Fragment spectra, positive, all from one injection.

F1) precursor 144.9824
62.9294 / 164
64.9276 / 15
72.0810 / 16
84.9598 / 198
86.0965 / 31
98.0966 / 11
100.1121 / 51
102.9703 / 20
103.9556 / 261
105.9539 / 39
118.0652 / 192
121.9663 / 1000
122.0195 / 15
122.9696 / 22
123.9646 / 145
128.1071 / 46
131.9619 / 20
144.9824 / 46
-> Reads as inorganic or metal-containing ion. Confidence 0.80. Retention time: 183 s.

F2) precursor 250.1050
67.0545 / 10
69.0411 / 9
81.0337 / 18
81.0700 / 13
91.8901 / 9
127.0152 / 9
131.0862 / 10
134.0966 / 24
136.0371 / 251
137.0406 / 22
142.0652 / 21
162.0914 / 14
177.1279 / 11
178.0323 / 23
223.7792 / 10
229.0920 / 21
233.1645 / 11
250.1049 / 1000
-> C11H17NNaO4+; most likely C11H17NO4 as [M+Na]+. No structure assigned. Confidence 0.86. Retention time: 184 s.
Annotated peaks: 67.0545: C5H7+ | 81.0337: C5H5O+ | 81.0700: C6H9+ | 134.0966: C9H12N+ | 136.0371: C5H7NNaO2+ | 142.0652: C10H8N+ | 162.0914: C10H12NO+ | 250.1049: C11H17NNaO4+ (precursor)

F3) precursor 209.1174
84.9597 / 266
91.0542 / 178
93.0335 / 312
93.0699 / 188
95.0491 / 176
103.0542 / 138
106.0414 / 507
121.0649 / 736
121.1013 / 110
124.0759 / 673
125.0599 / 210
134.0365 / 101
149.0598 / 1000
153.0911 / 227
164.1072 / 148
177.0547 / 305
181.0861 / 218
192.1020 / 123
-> C12H17O3+; most likely C12H16O3 as [M+H]+. No structure assigned. Confidence 0.75. Retention time: 184 s.
Annotated peaks: 91.0542: C7H7+ | 93.0335: C6H5O+ | 93.0699: C7H9+ | 95.0491: C6H7O+ | 103.0542: C8H7+ | 106.0414: C7H6O+• | 121.0649: C8H9O+ | 121.1013: C9H13+ | 125.0599: C7H9O2+ | 134.0365: C8H6O2+• | 149.0598: C9H9O2+ | 153.0911: C9H13O2+ | 181.0861: C10H13O3+

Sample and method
Organism: Homo sapiens
Acquired on: Q Exactive
Preparation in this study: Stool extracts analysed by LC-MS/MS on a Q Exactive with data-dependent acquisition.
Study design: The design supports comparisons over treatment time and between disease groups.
Material: feces
Time: week 6
Clinical group: Crohn's disease
Study: Untargeted Metabolomics Samples UCSD
